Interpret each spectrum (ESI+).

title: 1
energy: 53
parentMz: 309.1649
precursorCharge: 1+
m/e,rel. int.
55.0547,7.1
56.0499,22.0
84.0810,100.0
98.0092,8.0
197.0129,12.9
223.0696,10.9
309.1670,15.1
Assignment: Tentative composition C12H25N2O7+. Class: Carboxylic acids and derivatives. Retention time: 1078 s.
Assigned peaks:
  309.1670 C12H25N2O7+ precursor
  84.0810 C5H10N+
  56.0499 C3H6N+
  55.0547 C4H7+

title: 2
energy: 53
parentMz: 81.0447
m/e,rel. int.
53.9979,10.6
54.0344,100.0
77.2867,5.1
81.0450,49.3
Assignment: Ion C4H5N2+, likely [M+H]+ of C4H4N2; structure open. Retention time: 1078 s.
Assigned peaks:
  81.0450 C4H5N2+ precursor
  54.0344 C3H4N+ (HCN lost)
Possible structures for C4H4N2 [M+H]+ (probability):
  0.29 Pyrimidine, c1cncnc1
  0.07 Pyridazine, c1ccnnc1
  0.07 Pyrazine, c1cnccn1
  0.57 other

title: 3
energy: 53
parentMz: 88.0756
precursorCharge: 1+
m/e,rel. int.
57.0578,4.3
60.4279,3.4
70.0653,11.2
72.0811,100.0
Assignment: Ion C4H10NO+, likely [M+H]+ of C4H9NO; structure open. Retention time: 1078 s.

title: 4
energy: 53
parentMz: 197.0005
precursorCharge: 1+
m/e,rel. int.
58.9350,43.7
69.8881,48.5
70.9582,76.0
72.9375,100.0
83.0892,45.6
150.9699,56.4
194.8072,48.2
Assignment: Reads as inorganic or metal-containing ion. Retention time: 1075 s.

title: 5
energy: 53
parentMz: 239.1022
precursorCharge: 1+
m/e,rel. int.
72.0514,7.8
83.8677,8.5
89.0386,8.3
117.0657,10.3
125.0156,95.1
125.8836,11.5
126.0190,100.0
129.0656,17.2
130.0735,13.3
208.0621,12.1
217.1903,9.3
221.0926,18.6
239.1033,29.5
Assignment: Composition C13H17ClNO+; not identified further. What was isolated is the M+1 isotope of that ion. Retention time: 1071 s.

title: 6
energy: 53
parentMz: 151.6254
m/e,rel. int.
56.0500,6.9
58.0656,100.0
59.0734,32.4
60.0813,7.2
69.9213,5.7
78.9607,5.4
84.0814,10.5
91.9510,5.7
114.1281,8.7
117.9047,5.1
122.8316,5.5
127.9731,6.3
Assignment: Unknown. Retention time: 1072 s.

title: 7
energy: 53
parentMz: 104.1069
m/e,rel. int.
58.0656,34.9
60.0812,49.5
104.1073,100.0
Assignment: Likely Choline, C[N+](C)(C)CCO or a close isomer (C5H14NO, [M]+). Retention time: 1081 s.
Assigned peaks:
  104.1073 C5H14NO+ precursor
  60.0812 C3H10N+ (C2H4O lost)
  58.0656 C3H8N+ (C2H6O lost)
Possible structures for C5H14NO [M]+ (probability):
  0.49 Choline, C[N+](C)(C)CCO
  0.51 other

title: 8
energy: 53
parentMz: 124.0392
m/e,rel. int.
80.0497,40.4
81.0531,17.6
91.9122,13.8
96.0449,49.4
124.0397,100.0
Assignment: Ion C6H6NO2+, likely [M+H]+ of C6H5NO2; structure open. Class: Pyridines and derivatives. The spectrum may be mixed. Retention time: 1079 s.
Assigned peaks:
  124.0397 C6H6NO2+ precursor
  96.0449 C5H6NO+ (CO lost)
  80.0497 C5H6N+ (CO2 lost)
Possible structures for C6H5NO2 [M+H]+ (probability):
  0.48 nicotinic acid, O=C(O)c1cccnc1
  0.20 Isonicotinic acid, O=C(O)c1ccncc1
  0.32 other

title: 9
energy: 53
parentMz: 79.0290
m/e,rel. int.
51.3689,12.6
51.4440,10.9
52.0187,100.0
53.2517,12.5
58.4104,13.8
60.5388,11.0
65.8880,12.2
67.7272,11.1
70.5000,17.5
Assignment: Composition C4H3N2+; not identified further. A better scan would help confirm this. Some main peaks are unassigned, so the spectrum may be mixed. Retention time: 1078 s.

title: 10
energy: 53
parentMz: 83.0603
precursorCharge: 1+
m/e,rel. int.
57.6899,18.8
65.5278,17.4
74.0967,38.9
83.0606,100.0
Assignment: Composition C4H7N2+; not identified further. A better scan would help confirm this. Retention time: 1081 s.

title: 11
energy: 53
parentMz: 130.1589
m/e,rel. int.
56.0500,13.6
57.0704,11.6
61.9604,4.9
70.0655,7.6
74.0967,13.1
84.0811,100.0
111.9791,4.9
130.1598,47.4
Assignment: Tentative composition C8H20N+. The spectrum may be mixed. Retention time: 1071 s.

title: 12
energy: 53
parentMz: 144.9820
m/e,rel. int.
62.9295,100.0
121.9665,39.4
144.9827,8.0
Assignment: Reads as inorganic or metal-containing ion. Retention time: 1075 s.

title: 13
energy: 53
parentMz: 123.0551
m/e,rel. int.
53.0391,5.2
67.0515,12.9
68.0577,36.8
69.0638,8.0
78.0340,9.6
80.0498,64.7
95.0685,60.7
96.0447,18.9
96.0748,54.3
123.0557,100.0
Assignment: Nicotinamide, NC(=O)c1cccnc1; C6H6N2O, [M+H]+. No standard was run. The spectrum may be mixed. Retention time: 1075 s.

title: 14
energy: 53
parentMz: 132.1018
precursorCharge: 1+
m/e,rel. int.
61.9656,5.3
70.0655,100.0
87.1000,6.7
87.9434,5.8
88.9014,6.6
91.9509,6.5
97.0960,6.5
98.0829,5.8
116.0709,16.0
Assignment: Composition C6H14NO2+; not identified further. A better scan would help confirm this. Retention time: 1072 s.
Assigned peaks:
  116.0709 C5H10NO2+ (CH4 lost)
  70.0655 C4H8N+ (C2H6O2 lost)

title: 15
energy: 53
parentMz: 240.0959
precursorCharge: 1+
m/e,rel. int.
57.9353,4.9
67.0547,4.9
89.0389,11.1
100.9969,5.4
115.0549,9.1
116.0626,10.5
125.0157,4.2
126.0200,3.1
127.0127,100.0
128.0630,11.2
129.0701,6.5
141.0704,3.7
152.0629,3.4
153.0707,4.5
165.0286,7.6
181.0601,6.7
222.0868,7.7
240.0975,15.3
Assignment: Composition C13H17ClNO+; not identified further. What was isolated is the M+2 isotope of that ion. Retention time: 1078 s.

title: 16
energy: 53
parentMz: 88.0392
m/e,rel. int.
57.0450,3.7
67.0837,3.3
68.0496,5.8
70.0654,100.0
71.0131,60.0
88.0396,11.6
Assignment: Composition C3H6NO2+; not identified further. The spectrum may be mixed. Retention time: 1081 s.

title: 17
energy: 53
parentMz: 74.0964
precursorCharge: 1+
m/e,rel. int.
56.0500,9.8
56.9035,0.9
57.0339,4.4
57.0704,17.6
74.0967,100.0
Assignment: Composition C4H12N+; not identified further. Retention time: 1081 s.
Assigned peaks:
  74.0967 C4H12N+ precursor
  57.0704 C4H9+ (NH3 lost)

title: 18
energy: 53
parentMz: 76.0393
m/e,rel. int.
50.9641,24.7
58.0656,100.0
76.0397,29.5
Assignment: Composition C2H6NO2+; not identified further. A better scan would help confirm this. Some main peaks are unassigned, so the spectrum may be mixed. Retention time: 1079 s.

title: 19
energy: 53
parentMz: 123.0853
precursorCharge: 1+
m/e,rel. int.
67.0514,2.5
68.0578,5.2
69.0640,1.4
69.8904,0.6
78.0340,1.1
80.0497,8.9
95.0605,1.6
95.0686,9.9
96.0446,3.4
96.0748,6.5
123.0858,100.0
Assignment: Losses from the precursor: HCN to 96.0748. Retention time: 1074 s.

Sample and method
Organism or sample type: Rattus norvegicus
Instrument: Thermo Q Exactive Orbitrap
Health: control (group housed)
Treatment: vehicle (saline)
Material: serum
Time: 3 weeks treatment
Run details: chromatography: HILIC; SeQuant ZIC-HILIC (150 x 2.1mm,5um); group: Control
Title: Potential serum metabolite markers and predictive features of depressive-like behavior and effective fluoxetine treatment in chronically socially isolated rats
